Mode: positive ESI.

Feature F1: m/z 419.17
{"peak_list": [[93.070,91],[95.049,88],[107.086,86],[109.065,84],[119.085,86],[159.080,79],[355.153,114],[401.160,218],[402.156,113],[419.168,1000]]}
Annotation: Small ions: 119.085 C9H11+, 109.065 C7H9O+, 107.086 C8H11+, 93.070 C7H9+. tR 5.2 min.

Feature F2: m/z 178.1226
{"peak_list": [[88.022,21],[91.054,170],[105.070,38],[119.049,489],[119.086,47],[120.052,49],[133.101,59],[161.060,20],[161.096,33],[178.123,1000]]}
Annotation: Small ions: 133.101 C10H13+, 119.086 C9H11+, 105.070 C8H9+, 91.054 C7H7+. Commonly read as 91.054 (benzyl or tropylium), though other structures fit. tR 5.4 min.

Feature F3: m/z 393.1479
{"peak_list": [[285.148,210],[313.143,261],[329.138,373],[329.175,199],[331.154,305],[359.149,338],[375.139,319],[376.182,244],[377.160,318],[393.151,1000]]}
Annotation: Reads as metal adduct ion. tR 5.4 min.

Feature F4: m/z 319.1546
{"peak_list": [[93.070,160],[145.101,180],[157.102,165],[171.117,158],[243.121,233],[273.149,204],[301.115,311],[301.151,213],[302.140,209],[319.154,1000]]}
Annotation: Small ions: 171.117 C13H15+, 157.102 C12H13+, 145.101 C11H13+, 93.070 C7H9+. tR 5.3 min.

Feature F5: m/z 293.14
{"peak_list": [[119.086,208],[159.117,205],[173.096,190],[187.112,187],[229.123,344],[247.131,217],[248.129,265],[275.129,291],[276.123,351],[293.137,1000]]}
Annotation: Small ions: 159.117 C12H15+, 119.086 C9H11+. tR 5.2 min.

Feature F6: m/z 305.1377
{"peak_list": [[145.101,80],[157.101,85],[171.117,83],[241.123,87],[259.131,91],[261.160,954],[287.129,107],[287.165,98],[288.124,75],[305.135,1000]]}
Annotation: Small ions: 171.117 C13H15+, 157.101 C12H13+, 145.101 C11H13+. tR 5.3 min.

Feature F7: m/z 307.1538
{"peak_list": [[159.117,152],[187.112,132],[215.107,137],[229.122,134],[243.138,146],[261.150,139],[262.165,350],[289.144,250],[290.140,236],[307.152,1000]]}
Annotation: Small ions: 159.117 C12H15+. tR 5.3 min.

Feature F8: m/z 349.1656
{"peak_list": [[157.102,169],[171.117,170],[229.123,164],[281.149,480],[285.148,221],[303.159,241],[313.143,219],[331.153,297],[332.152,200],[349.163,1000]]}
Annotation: Small ions: 171.117 C13H15+, 157.102 C12H13+. tR 5.3 min.

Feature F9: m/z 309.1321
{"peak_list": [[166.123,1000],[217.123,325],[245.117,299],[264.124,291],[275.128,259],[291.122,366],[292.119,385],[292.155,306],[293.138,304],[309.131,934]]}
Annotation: Small ions: 166.123 C10H16NO+. tR 5.2 min.

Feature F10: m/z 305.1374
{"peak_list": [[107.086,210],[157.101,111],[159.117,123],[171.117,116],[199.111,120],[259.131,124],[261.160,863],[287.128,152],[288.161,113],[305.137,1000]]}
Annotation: Small ions: 171.117 C13H15+, 159.117 C12H15+, 157.101 C12H13+, 107.086 C8H11+. tR 5.2 min.

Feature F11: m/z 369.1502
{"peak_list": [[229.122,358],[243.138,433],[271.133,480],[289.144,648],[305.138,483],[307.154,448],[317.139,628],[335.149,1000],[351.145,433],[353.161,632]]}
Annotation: No confident match or formula. tR 5.2 min.

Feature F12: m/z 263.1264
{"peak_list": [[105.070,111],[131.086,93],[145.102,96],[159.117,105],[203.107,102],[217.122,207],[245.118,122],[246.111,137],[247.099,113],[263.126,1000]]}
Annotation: Small ions: 159.117 C12H15+, 145.102 C11H13+, 131.086 C10H11+, 105.070 C8H9+. tR 5.2 min.

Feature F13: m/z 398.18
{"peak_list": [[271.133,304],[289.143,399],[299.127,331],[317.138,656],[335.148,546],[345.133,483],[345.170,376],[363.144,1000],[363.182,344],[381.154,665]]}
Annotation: No confident match or formula. tR 5.3 min.

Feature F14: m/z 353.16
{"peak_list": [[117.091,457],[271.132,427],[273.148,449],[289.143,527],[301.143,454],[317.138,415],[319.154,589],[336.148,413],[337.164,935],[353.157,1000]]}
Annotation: Probably not a sample metabolite as such: calcium adduct ion, CaC12H29N2O7+. tR 5.4 min.

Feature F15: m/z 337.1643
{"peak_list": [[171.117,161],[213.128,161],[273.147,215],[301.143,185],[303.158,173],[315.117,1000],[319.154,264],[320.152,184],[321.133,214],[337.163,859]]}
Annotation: Small ions: 171.117 C13H15+. tR 5.4 min.

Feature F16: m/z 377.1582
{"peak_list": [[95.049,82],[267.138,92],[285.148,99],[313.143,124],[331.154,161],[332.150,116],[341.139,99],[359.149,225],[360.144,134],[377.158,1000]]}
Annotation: Small ions: 95.049 C6H7O+. tR 5.2 min.

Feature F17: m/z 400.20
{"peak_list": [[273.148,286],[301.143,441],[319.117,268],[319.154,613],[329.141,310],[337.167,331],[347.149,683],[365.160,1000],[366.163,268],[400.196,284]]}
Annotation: No confident match or formula. tR 5.2 min.

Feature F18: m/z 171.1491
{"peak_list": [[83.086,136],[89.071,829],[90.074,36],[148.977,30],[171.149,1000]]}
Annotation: Small ions: 89.071 C3H9N2O+, 83.086 C6H11+. tR 5.4 min.

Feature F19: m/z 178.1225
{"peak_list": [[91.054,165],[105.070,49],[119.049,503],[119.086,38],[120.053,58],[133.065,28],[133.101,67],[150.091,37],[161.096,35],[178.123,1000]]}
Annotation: Small ions: 150.091 C9H12NO+, 133.101 C10H13+, 119.086 C9H11+, 105.070 C8H9+, 91.054 C7H7+. Commonly read as 91.054 (benzyl or tropylium), though other structures fit. tR 5.2 min.

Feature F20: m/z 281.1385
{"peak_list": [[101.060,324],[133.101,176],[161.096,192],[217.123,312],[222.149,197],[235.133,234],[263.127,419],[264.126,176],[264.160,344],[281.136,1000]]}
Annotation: Small ions: 133.101 C10H13+, 101.060 C5H9O2+. tR 5.4 min.

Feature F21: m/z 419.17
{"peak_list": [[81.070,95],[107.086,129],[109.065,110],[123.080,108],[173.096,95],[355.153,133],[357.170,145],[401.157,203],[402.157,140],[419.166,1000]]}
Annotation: Small ions: 123.080 C8H11O+, 109.065 C7H9O+, 107.086 C8H11+, 81.070 C6H9+. tR 5.4 min.

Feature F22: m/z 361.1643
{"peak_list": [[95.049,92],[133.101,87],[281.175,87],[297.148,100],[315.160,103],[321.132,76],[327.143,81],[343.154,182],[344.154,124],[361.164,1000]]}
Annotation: Small ions: 133.101 C10H13+, 95.049 C6H7O+. tR 5.3 min.

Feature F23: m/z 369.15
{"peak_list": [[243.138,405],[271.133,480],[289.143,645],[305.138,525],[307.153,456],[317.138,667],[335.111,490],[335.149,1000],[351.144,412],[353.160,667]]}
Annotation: No annotation. tR 5.1 min.

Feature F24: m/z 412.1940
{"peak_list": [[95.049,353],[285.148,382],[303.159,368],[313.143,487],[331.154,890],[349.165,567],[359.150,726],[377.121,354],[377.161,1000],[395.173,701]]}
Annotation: Small ions: 95.049 C6H7O+. tR 5.4 min.

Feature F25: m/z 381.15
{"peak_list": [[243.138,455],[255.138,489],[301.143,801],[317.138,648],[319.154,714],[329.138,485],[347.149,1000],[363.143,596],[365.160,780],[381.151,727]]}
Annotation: Unknown. tR 5.4 min.

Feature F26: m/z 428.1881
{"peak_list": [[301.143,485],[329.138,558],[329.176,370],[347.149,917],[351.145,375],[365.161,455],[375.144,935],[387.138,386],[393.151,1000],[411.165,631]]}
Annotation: Not annotated. tR 5.3 min.

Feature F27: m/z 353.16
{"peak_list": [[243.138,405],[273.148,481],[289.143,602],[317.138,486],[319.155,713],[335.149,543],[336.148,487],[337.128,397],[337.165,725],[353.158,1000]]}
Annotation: Probably not a sample metabolite as such: calcium adduct ion, CaC12H29N2O7+. tR 5.2 min.

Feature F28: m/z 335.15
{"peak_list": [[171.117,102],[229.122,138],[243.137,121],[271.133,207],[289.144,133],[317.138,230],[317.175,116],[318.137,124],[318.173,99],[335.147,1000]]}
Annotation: Small ions: 171.117 C13H15+. tR 5.3 min.

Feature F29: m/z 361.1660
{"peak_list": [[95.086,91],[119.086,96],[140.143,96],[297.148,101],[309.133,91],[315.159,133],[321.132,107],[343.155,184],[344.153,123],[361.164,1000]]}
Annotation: Small ions: 140.143 C9H18N+, 119.086 C9H11+, 95.086 C7H11+. tR 5.4 min.

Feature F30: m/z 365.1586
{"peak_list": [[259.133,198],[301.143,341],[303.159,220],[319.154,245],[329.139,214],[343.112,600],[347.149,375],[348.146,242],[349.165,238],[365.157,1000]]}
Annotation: Unknown. tR 5.2 min.

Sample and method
Source given for the study: environmental samples
Mass spectrometer: Q Exactive
Preparation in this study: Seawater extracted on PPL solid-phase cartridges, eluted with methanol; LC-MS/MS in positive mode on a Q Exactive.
Method: positive mode
Extract: PPL solid-phase extraction
Material: seawater dissolved organic matter
Project: Marine DOM Hawaii K-Bay Survey
Accession: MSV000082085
